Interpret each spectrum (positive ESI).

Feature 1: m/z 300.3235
51.0188 -- 85,
55.0521 -- 42,
56.9643 -- 55,
57.0690 -- 999 C4H9+,
70.0637 -- 224 C4H8N+,
77.0337 -- 57,
107.0711 -- 88,
115.0500 -- 48,
128.0625 -- 134
Best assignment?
Best ion formula, uncertain: C19H42NO+. This scan alone may not settle the call. Retention 2.4 min.

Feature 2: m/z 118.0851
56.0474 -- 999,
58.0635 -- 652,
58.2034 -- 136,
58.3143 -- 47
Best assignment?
Ion formula C5H12NO2+; adduct and structure open. This scan alone may not settle the call. Some main peaks are unassigned, so the spectrum may be mixed. Retention 1.5 min.

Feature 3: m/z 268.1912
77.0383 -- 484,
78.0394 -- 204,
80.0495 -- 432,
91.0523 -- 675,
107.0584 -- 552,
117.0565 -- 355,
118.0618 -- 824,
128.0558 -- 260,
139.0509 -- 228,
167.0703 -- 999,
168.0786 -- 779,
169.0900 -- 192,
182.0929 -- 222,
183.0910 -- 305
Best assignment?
Formula candidates: C15H26NO3+, score 0.42. Small ions: 80.0495 C5H6N+. Retention 1.9 min.

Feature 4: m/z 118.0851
58.0638 -- 999 C3H8N+ (C2H4O2 lost),
62.0123 -- 199,
74.0110 -- 303
What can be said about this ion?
Ion formula C5H12NO2+; adduct and structure open. Retention 1.6 min.

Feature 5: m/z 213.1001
51.0220 -- 999 C4H3+,
53.0384 -- 222 C4H5+,
63.0211 -- 319 C5H3+,
65.0374 -- 394 C5H5+,
75.0216 -- 225,
77.0387 -- 785 C6H5+,
89.0385 -- 534 C7H5+,
90.0390 -- 226,
91.0531 -- 384 C7H7+,
102.0476 -- 238,
115.0548 -- 593 C9H7+ (C4H6N2O lost),
139.0519 -- 482,
152.0494 -- 225 C11H6N+ (C2H7NO lost),
155.0657 -- 300
Best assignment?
C13H13N2O+; most likely C13H12N2O as [M+H]+. No structure assigned. This scan alone may not settle the call. Retention 1.7 min.
Chance of each structure for C13H12N2O [M+H]+: (4-phenyldiazenylphenyl)methanol, OCc1ccc(N=Nc2ccccc2)cc1, p=7% | 2-methyl-4-phenyldiazenylphenol, Cc1cc(N=Nc2ccccc2)ccc1O, p=7% | not listed, p=86%

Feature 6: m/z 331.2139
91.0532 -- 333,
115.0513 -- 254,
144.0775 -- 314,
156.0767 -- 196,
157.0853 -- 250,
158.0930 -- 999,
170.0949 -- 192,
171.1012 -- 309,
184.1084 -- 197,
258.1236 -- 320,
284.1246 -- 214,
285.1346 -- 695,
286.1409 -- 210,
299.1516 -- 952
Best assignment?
Best ion formula, uncertain: C23H27N2+. This scan alone may not settle the call. Some main peaks are unassigned, so the spectrum may be mixed. Retention 1.8 min.

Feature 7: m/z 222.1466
51.0220 -- 641 C4H3+,
53.0392 -- 119 C4H5+,
65.0382 -- 994 C5H5+,
67.0430 -- 331,
77.0376 -- 999 C6H5+,
78.0437 -- 292,
80.0456 -- 297,
89.0362 -- 106,
90.0476 -- 154,
91.0535 -- 280 C7H7+,
95.0392 -- 93,
115.0505 -- 135,
140.0422 -- 103,
167.0615 -- 101
Best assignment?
Best ion formula, uncertain: C13H20NO2+. Retention 1.4 min.

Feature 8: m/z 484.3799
55.0537 -- 194 C4H7+,
57.0701 -- 999 C4H9+,
61.0305 -- 52,
69.0706 -- 114 C5H9+,
71.0869 -- 190 C5H11+,
83.0840 -- 57 C6H11+,
85.0990 -- 107,
89.0581 -- 72 C4H9O2+,
169.0826 -- 44,
367.7408 -- 46
Identity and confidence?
C24H54NO8+; most likely C24H50O8 as [M+NH4]+. No structure assigned. Retention 2.4 min.
Chance of each structure for C24H50O8 [M+NH4]+: CCCCCCCCCCOCCOCCOCCOCCOCCOCCOCCO, p=50% | CC(C)CCCCCCCOCCOCCOCCOCCOCCOCCOCCO, p=5% | CCCCCCCCOCCOCCOCCOCCOCCOCCOCCOCC, p=4% | not listed, p=41%

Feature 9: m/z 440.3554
55.0528 -- 190 C4H7+,
56.0485 -- 182,
57.0701 -- 999 C4H9+,
58.0579 -- 44,
58.0723 -- 183,
71.0870 -- 318,
77.0381 -- 157 C6H5+,
85.1002 -- 116 C6H13+,
89.0582 -- 318 C4H9O2+,
105.0400 -- 47,
130.0760 -- 126,
171.1128 -- 72,
194.1002 -- 208 C7H16NO5+,
336.2614 -- 97
What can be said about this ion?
Best ion formula, uncertain: C22H50NO7+. Retention 2.4 min.

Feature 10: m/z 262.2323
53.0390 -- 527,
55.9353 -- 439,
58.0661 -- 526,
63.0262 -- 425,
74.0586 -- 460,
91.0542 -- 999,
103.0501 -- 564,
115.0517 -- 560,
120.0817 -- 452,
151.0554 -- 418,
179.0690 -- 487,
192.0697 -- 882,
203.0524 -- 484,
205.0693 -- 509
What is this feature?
Small ions: 58.0661 C3H8N+, 53.0390 C4H5+. Retention 1.4 min.

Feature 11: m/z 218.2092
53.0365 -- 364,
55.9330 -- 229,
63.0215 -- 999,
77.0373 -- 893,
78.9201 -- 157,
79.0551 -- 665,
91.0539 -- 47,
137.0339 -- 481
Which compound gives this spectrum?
Best ion formula, uncertain: C12H28NO2+. This scan alone may not settle the call. Retention 1.4 min.

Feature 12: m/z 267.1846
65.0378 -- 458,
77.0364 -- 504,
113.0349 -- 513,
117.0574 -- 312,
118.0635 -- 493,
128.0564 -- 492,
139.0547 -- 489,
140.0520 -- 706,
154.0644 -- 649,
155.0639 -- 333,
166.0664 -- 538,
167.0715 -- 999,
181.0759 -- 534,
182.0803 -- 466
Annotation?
Probably not a sample metabolite as such: calcium adduct ion, CaC14H29NO+. Retention 1.8 min.

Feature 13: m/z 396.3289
51.9413 -- 115,
55.0521 -- 133,
57.0343 -- 170 C3H5O+,
57.0695 -- 999 C4H9+,
58.0719 -- 88,
69.0713 -- 181 C5H9+,
71.0835 -- 177,
85.0984 -- 207,
89.0533 -- 135,
93.0698 -- 91 C7H9+,
103.0547 -- 117 C8H7+,
105.0689 -- 159 C8H9+,
151.9819 -- 95,
336.3574 -- 154
What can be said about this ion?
C20H46NO6+; most likely C20H42O6 as [M+NH4]+. No structure assigned. This scan alone may not settle the call. Retention 2.4 min.

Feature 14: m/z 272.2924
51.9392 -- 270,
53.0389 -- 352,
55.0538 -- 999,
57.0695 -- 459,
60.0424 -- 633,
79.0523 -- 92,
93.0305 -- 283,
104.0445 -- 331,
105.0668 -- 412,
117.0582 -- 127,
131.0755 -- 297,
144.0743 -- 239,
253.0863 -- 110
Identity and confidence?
Best ion formula, uncertain: C17H38NO+. This scan alone may not settle the call. Some main peaks are unassigned, so the spectrum may be mixed. Retention 2.4 min.

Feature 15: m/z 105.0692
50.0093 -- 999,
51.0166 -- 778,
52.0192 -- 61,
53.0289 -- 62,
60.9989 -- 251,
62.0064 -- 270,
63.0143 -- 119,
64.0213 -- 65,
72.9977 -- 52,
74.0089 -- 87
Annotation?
Ion formula C8H9+; adduct and structure open. Some main peaks are unassigned, so the spectrum may be mixed. Retention 2.0 min.

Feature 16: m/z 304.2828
55.0554 -- 230 C4H7+,
56.0484 -- 999 C3H6N+,
56.9629 -- 114,
57.0517 -- 223,
57.0683 -- 239 C4H9+,
67.0520 -- 102,
70.0637 -- 170 C4H8N+,
74.0580 -- 453,
77.0393 -- 94 C6H5+,
88.0740 -- 748 C4H10NO+,
89.0813 -- 139,
143.0699 -- 133,
207.0848 -- 104,
221.1036 -- 195
What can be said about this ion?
C17H38NO3+; most likely C17H37NO3 as [M+H]+. No structure assigned. Retention 2.1 min.
Chance of each structure for C17H37NO3 [M+H]+: N,N-bis(2-hydroxyethyl)tridecan-1-amine oxide, CCCCCCCCCCCCC[N+]([O-])(CCO)CCO, p=12% | CCCCCCCCCCCC[N+]([O-])(CCO)CCCO (in silico), p=3% | not listed, p=85%

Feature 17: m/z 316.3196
55.0398 -- 73,
55.0534 -- 144 C4H7+,
57.0686 -- 999 C4H9+,
58.0634 -- 177 C3H8N+,
62.0583 -- 52 C2H8NO+,
68.0470 -- 71,
70.0644 -- 814 C4H8N+,
71.0665 -- 158,
74.0611 -- 41 C3H8NO+,
88.0734 -- 181,
283.1517 -- 60
Identity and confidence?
[M+H]+ of C19H41NO2; a weak lead is 2-[2-hydroxyethyl(pentadecyl)amino]ethanol, CCCCCCCCCCCCCCCN(CCO)CCO or something close to it. Likely class: Organonitrogen compounds. Retention 2.4 min.
Chance of each structure for C19H41NO2 [M+H]+: 2-[2-hydroxyethyl(pentadecyl)amino]ethanol, CCCCCCCCCCCCCCCN(CCO)CCO, p=54% | not listed, p=46%

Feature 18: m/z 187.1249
51.0221 -- 345 C4H3+,
55.0526 -- 342 C4H7+,
63.0231 -- 96 C5H3+,
71.9889 -- 258 C2H2NS+,
72.9981 -- 999,
73.9841 -- 241,
91.0542 -- 132 C7H7+ (C2H12N2S lost),
116.0573 -- 240
What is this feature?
C9H19N2S+; most likely C9H18N2S as [M+H]+. No structure assigned. This scan alone may not settle the call. Retention 1.9 min.

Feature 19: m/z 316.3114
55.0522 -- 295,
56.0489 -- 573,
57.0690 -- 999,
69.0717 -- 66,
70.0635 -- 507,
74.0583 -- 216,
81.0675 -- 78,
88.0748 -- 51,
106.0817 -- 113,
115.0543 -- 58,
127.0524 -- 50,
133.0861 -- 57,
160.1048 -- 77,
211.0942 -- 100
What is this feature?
Small ions: 115.0543 C9H7+, 88.0748 C4H10NO+, 74.0583 C3H8NO+, 70.0635 C4H8N+, 57.0690 C4H9+, 56.0489 C3H6N+. Possible markers: 70.0635 (proline immonium). Retention 2.3 min.

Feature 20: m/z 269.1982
53.0370 -- 145 C4H5+,
66.0475 -- 287,
77.0377 -- 270 C6H5+,
80.0479 -- 999 C5H6N+,
91.0545 -- 180 C7H7+,
93.0549 -- 302,
106.0612 -- 159,
107.0601 -- 989 C6H7N2+,
108.0641 -- 216,
118.0642 -- 254 C8H8N+,
119.0630 -- 214,
166.0595 -- 185,
167.0679 -- 617,
168.0754 -- 197
Annotation?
C18H25N2+; most likely C18H24N2 as [M+H]+. No structure assigned. This scan alone may not settle the call. Retention 1.9 min.
Chance of each structure for C18H24N2 [M+H]+: 6PPD, CC(C)CC(C)Nc1ccc(Nc2ccccc2)cc1, p=22% | 4-N-hexan-2-yl-1-N-phenylbenzene-1,4-diamine, CCCCC(C)Nc1ccc(Nc2ccccc2)cc1, p=11% | not listed, p=67%

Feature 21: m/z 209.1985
53.0365 -- 218,
54.0487 -- 68,
55.0530 -- 999 C4H7+,
72.9375 -- 57,
77.0373 -- 119 C6H5+,
80.0460 -- 134,
115.0516 -- 95,
140.0504 -- 80,
143.0669 -- 45,
155.0708 -- 43
Best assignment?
Best ion formula, uncertain: C13H25N2+. This scan alone may not settle the call. Retention 1.6 min.

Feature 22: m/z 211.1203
51.0217 -- 996 C4H3+,
65.0368 -- 890 C5H5+,
77.0374 -- 999 C6H5+,
78.0420 -- 262,
91.0537 -- 578 C7H7+,
101.0343 -- 244,
115.0520 -- 524,
116.0561 -- 156,
128.0613 -- 157,
138.0476 -- 157,
139.0552 -- 359 C11H7+ (C3H8N2 lost),
141.0538 -- 249,
166.0636 -- 488 C12H8N+ (C2H7N lost),
167.0711 -- 352
Which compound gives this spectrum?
C14H15N2+; most likely C14H14N2 as [M+H]+. No structure assigned. Retention 1.9 min.
Chance of each structure for C14H14N2 [M+H]+: N,N-diphenylaziridin-1-amine, c1ccc(N(c2ccccc2)N2CC2)cc1, p=7% | 2-ethenyl-1,1-diphenylhydrazine, C=CNN(c1ccccc1)c1ccccc1, p=5% | not listed, p=88%

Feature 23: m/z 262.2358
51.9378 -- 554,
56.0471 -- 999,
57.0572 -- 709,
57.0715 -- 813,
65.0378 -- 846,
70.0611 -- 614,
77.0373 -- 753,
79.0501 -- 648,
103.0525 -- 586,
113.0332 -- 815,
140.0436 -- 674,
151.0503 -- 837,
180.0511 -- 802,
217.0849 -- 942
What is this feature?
Ion formula C14H32NO3+; adduct and structure open. This scan alone may not settle the call. Some main peaks are unassigned, so the spectrum may be mixed. Retention 1.5 min.

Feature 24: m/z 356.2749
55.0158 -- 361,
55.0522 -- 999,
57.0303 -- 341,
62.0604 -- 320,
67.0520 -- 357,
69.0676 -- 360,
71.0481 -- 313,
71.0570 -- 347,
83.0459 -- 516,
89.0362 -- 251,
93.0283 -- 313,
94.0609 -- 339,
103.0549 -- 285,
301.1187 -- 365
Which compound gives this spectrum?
Best ion formula, uncertain: C20H38NO4+. This scan alone may not settle the call. Some main peaks are unassigned, so the spectrum may be mixed. Retention 1.7 min.

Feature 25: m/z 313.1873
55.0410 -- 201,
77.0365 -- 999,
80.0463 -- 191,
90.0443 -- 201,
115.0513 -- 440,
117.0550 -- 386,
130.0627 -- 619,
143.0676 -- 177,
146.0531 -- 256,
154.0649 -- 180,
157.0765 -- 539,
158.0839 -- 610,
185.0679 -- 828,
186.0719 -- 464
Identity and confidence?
Best ion formula, uncertain: C19H25N2O2+. This scan alone may not settle the call. Some main peaks are unassigned, so the spectrum may be mixed. Retention 1.7 min.

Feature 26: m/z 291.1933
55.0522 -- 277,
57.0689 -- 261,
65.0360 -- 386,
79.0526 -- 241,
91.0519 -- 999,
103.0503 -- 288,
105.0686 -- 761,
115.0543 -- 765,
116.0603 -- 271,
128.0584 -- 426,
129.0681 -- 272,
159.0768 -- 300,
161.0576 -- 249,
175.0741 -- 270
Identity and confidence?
Best ion formula, uncertain: C18H27O3+. Retention 2.4 min.

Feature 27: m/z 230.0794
51.0223 -- 103 C4H3+,
65.0384 -- 161 C5H5+,
66.0487 -- 72,
67.0458 -- 89,
71.0077 -- 112,
77.0372 -- 999 C6H5+,
82.9766 -- 70,
89.0377 -- 173 C7H5+,
91.0511 -- 116,
101.0371 -- 72 C8H5+,
104.0483 -- 229 C7H6N+,
117.0574 -- 163,
118.0363 -- 68,
146.0576 -- 210
Annotation?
Best ion formula, uncertain: C13H12NO3+. Retention 1.5 min.

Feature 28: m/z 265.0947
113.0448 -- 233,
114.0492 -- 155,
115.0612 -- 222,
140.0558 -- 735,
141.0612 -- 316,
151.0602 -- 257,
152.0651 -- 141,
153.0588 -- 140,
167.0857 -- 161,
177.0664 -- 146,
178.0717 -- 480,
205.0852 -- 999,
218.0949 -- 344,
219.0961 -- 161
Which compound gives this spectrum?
C16H13N2O2+; most likely C16H12N2O2 as [M+H]+. No structure assigned. Some main peaks are unassigned, so the spectrum may be mixed. Retention 1.3 min.

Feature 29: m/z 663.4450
57.0694 -- 999 C4H9+,
77.0400 -- 64,
87.0449 -- 57,
91.0493 -- 77,
147.1126 -- 88,
159.1181 -- 73,
230.9961 -- 42,
251.0404 -- 64,
254.8875 -- 78,
284.3575 -- 45,
327.0709 -- 622,
328.0792 -- 112,
383.1283 -- 60,
384.1329 -- 50
Annotation?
C42H64O4P+; most likely C42H63O4P as [M+H]+. No structure assigned. This scan alone may not settle the call. Retention 1.5 min.
Chance of each structure for C42H63O4P [M+H]+: Tris(2,4-di-tert-butylphenyl)phosphate, CC(C)(C)c1ccc(OP(=O)(Oc2ccc(C(C)(C)C)cc2C(C)(C)C)Oc2ccc(C(C)(C)C)cc2C(C)(C)C)c(C(C)(C)C)c1, p=20% | tris[2-(2,4,4-trimethylpentan-2-yl)phenyl] phosphate, CC(C)(C)CC(C)(C)c1ccccc1OP(=O)(Oc1ccccc1C(C)(C)CC(C)(C)C)Oc1ccccc1C(C)(C)CC(C)(C)C, p=4% | tris[4-(2,4,4-trimethylpentan-2-yl)phenyl] phosphate, CC(C)(C)CC(C)(C)c1ccc(OP(=O)(Oc2ccc(C(C)(C)CC(C)(C)C)cc2)Oc2ccc(C(C)(C)CC(C)(C)C)cc2)cc1, p=3% | not listed, p=73%

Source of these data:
Source: Antarctic bacteria
Instrument: Agilent QTOF
Study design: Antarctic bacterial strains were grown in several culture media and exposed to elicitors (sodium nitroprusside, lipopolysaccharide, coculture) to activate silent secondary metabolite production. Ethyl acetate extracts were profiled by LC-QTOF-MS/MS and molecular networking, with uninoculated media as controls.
Run details: treatment: lipopolysaccharide (LPS); medium: ISP4
Project: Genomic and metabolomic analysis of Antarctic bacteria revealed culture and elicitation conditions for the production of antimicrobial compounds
Keywords: Metabolome, Antarctic, Bacteria
